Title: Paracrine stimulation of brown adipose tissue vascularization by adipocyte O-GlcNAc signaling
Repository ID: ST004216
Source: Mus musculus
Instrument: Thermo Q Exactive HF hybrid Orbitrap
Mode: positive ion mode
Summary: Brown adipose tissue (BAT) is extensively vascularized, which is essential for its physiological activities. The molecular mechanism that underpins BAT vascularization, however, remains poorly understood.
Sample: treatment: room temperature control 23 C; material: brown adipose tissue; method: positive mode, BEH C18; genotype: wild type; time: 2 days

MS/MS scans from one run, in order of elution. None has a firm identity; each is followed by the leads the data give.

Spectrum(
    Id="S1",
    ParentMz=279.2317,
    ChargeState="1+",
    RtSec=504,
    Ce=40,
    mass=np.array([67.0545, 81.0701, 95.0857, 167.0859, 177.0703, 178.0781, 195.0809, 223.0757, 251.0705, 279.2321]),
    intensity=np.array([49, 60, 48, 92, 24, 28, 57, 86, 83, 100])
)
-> Composition C18H31O2+; not identified further. This scan alone may not settle the call. Some main peaks are unassigned, so the spectrum may be mixed.

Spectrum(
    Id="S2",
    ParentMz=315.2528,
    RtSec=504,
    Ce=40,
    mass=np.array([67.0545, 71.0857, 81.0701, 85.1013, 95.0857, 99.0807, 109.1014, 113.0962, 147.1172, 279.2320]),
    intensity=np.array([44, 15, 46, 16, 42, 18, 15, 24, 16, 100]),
    annotation=["C5H7+", "C5H11+", "C6H9+", "C6H13+", "C7H11+", "C6H11O+", "C8H13+", "C7H13O+", "C11H15+", "C18H31O2+ (2 H2O lost)"]
)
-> Ion C18H35O4+, likely [M+H]+ of C18H34O4; structure open. Class: Fatty Acyls.

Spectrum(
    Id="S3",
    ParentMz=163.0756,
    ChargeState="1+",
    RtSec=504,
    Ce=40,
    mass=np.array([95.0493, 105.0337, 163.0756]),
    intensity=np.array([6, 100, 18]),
    annotation=["C6H7O+ (C4H4O lost)", "C7H5O+ (C3H6O lost)", "C10H11O2+ precursor"]
)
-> Ion C10H11O2+, likely [M+H]+ of C10H10O2; structure open.
Possible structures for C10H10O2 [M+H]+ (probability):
  30% Benzoylacetone, CC(=O)CC(=O)c1ccccc1
  17% Allyl benzoate, C=CCOC(=O)c1ccccc1
  12% 1-(7-methoxycyclohepta-1,3,4,6-tetraen-1-yl)ethanone, COC1=CC=C=CC=C1C(C)=O
  9% 2-ethenyl-2-phenyl-1,3-dioxetane, C=CC1(c2ccccc2)OCO1
  32% other
